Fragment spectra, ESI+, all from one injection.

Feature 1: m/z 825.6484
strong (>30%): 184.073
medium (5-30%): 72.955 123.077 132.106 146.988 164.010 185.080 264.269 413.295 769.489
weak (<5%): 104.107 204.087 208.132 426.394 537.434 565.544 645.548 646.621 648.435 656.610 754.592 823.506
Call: Main product ions: 264.269 C18H34N+, 185.080 C9H13O4+, 184.073 C5H15NO4P+, 123.077 C3H11N2O3+. Best ion formula, uncertain: C47H90N2O7P+. Retention time: 489 s.

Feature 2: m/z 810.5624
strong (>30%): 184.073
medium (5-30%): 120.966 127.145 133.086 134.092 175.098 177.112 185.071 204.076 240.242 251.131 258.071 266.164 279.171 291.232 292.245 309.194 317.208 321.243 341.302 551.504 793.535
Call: Precursor loses NH3 to 793.535. Assigned ions: 793.535 C45H78O9P+, 551.504 C35H67O4+, 291.232 C19H31O2+, 184.073 C5H15NO4P+. Best ion formula, uncertain: C45H81NO9P+. Retention time: 398 s.

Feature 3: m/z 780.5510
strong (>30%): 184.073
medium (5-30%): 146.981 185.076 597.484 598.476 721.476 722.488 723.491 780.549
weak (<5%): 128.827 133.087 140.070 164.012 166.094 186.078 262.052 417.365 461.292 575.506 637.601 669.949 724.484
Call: Precursor loses C3H9N to 721.476. Fragments: 723.491 C39H73NaO8P+, 721.476 C39H71NaO8P+, 146.981 C2H5NaO4P+. Best ion formula, uncertain: C42H80NNaO8P+. Likely class: Glycerophospholipids. Retention time: 449 s.

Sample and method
Source given for the study: Pseudomonas aeruginosa group
Acquired on: maXis
Setting: pH 8
Material: sputum culture in artificial CF medium
Project: WinCF pH Experiments
Accession: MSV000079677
